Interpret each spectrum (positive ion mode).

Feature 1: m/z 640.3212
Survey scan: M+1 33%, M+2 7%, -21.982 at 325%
70.0651 / 9 (C4H8N+), 86.0964 / 22 (C5H12N+), 104.1070 / 100 (C5H14NO+), 146.9819 / 8 (C2H5NaO4P+), 208.9438 / 10, 279.9613 / 7,
303.7541 / 10, 457.2545 / 27, 581.2477 / 78 (C27H43NaO10P+ (C3H9N lost)), 640.3193 / 20 (C30H52NNaO10P+ (precursor))
Likely the lipid PC 22:4;O2 (C30H52NO10P, [M+Na]+). Observed at 441 s. CE 40.

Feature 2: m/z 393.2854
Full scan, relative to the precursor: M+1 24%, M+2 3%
57.0701 / 8 (C4H9+), 209.1284 / 7 (C11H17N2O2+), 275.1753 / 4 (C16H23N2O2+), 292.2010 / 6 (C16H26N3O2+), 293.1853 / 6 (C16H25N2O3+), 302.1858 / 10,
375.2136 / 6, 376.2585 / 100 (C21H34N3O3+ (NH3 lost))
Tentatively CC(C)(C)C(=O)Nc1cc(NC(=O)C(C)(C)C)cc(NC(=O)C(C)(C)C)c1 (C21H33N3O3, [M+NH4]+). Likely class: Benzene and substituted derivatives. Observed at 441 s. CE 40.
Structure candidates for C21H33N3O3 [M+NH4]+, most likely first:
  CC(C)(C)C(=O)Nc1cc(NC(=O)C(C)(C)C)cc(NC(=O)C(C)(C)C)c1 0.60
  not listed 0.40

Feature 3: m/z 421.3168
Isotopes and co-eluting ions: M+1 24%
57.0702 / 8 (C4H9+), 209.1284 / 8 (C11H17N2O2+), 275.1747 / 4, 292.2013 / 4 (C16H26N3O2+), 293.1855 / 5 (C16H25N2O3+), 302.1859 / 9,
376.2587 / 100 (C21H34N3O3+ (C2H7N lost)), 394.2692 / 5, 421.3161 / 4 (C23H41N4O3+ (precursor))
Best ion formula, uncertain: C23H41N4O3+. Observed at 441 s. CE 40.

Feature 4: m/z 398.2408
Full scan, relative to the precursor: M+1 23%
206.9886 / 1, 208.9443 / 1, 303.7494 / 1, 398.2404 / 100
Best ion formula, uncertain: C21H33N3NaO3+. This ion alone may not settle the call. Observed at 441 s. CE 40.

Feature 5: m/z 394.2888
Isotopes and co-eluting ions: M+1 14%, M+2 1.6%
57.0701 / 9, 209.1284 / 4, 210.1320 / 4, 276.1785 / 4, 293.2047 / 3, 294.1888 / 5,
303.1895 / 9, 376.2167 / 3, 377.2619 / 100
Best ion formula, uncertain: C21H37N4O3+. What was isolated is the M+1 isotope of that ion. Observed at 442 s. CE 40.

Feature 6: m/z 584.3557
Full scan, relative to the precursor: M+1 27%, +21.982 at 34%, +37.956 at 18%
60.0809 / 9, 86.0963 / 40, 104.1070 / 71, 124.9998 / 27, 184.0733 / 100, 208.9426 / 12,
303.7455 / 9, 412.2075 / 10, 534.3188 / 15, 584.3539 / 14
Fragments with one fitting formula: 104.1070 C5H14NO+, 86.0963 C5H12N+, 60.0809 C3H10N+. Possible markers: 104.1070 (choline). Observed at 443 s. CE 40.

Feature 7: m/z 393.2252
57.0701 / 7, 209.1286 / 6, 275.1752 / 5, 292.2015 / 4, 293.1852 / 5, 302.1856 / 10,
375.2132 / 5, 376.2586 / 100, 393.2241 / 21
The ion is C20H34NaO6+. This scan alone may not settle the call. Much of the strong signal is not assigned to this ion. The spectrum may be mixed. Observed at 443 s. CE 40.

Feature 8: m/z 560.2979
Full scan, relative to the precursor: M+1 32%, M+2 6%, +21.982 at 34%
60.0810 / 9 (C3H10N+), 71.0731 / 5, 86.0964 / 36 (C5H12N+), 104.1070 / 72 (C5H14NO+), 125.0000 / 22 (C2H6O4P+), 184.0733 / 100,
303.7513 / 11, 524.2776 / 8 (C27H43NO7P+ (2 H2O lost)), 542.2862 / 12 (C27H45NO8P+ (H2O lost)), 560.2945 / 8 (C27H47NO9P+ (precursor))
Best ion formula, uncertain: C27H47NO9P+. The call may need more than this one scan. Observed at 444 s. CE 40.

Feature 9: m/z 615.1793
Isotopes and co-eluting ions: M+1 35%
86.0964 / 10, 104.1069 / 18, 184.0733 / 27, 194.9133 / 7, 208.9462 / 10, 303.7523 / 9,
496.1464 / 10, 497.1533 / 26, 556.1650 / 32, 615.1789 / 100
Fragments with one fitting formula: 104.1069 C5H14NO+, 86.0964 C5H12N+. Possible markers: 104.1069 (choline). Observed at 444 s. CE 40.

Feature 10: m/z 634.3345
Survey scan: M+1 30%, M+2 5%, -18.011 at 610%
86.0963 / 36 (C5H12N+), 104.1069 / 52 (C5H14NO+), 124.9997 / 30 (C2H6O4P+), 184.0732 / 100, 208.9404 / 12, 208.9494 / 12,
303.7440 / 12, 303.7605 / 14, 616.3188 / 11, 634.3303 / 14 (C30H53NO11P+ (precursor))
Best ion formula, uncertain: C30H53NO11P+. This ion alone may not settle the call. Observed at 445 s. CE 40.

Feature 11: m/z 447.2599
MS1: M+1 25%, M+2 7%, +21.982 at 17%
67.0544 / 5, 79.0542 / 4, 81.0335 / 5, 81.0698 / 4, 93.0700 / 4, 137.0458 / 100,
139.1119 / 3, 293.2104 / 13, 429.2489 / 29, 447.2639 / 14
Neutral losses: H2O to 429.2489. Candidate ion formulas, none certain: C23H35N4O5+ (94% of fragment height). The first would be C23H34N4O5 as [M+H]+. Under C23H35N4O5+: main product ions: 429.2489 C23H33N4O4+, 293.2104 C18H29O3+, 137.0458 C5H5N4O+, 93.0700 C7H9+, 81.0698 C6H9+, 81.0335 C5H5O+, 79.0542 C6H7+, 67.0544 C5H7+. Observed at 448 s. CE 40.

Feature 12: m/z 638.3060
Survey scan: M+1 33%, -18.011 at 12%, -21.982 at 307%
86.0965 / 27 (C5H12N+), 104.1070 / 100 (C5H14NO+), 146.9821 / 10 (C2H5NaO4P+), 208.9359 / 7, 208.9470 / 13, 303.7472 / 8,
328.7756 / 7, 455.2405 / 20, 579.2318 / 86 (C27H41NaO10P+ (C3H9N lost)), 638.3060 / 29 (C30H50NNaO10P+ (precursor))
Tentatively the lipid LPC 22:6;O3 (C30H50NO10P, [M+Na]+). This ion alone may not settle the call. Observed at 451 s. CE 40.

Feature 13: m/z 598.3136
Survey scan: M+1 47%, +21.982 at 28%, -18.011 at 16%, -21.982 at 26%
60.0811 / 9 (C3H10N+), 86.0964 / 48 (C5H12N+), 104.1069 / 83 (C5H14NO+), 124.9999 / 12 (C2H6O4P+), 184.0733 / 100, 204.0038 / 9,
208.9421 / 13, 303.7621 / 9, 580.3038 / 13 (C30H47NO8P+ (H2O lost)), 598.3137 / 18 (C30H49NO9P+ (precursor))
Best ion formula, uncertain: C30H49NO9P+. This ion alone may not settle the call. Observed at 453 s. CE 40.

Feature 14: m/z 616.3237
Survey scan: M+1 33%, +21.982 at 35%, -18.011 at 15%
60.0809 / 7 (C3H10N+), 71.0730 / 4, 86.0964 / 36 (C5H12N+), 98.9842 / 3, 104.1069 / 46 (C5H14NO+), 124.9998 / 28 (C2H6O4P+),
184.0733 / 100, 598.3131 / 9 (C30H49NO9P+ (H2O lost)), 616.3235 / 16 (C30H51NO10P+ (precursor))
Tentatively the lipid LPC 22:6;O3 (C30H50NO10P, [M+H]+). Observed at 456 s. CE 40.

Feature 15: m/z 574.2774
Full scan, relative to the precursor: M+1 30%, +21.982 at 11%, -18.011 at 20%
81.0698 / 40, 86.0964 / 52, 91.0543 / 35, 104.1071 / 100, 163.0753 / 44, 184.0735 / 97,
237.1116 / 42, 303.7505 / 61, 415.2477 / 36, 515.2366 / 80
Fragments with one fitting formula: 104.1071 C5H14NO+, 91.0543 C7H7+, 86.0964 C5H12N+, 81.0698 C6H9+. Possible markers: 104.1071 (choline), 91.0543 (benzyl or tropylium). Observed at 457 s. CE 40.

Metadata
Organism: Homo sapiens
Mass spectrometer: Thermo Q Exactive HF-X Orbitrap
This injection: material: monocytes (cultured cells); treatment: beta-glucan; method: reversed phase C18, positive mode; chromatography: Reversed phase; ACQUITY UPLC BEH C18 (100 x 2.1mm,1.7um)
Data set: Lactate activates trained immunity by fueling the tricarboxylic acid cycle and regulating histone lactylation
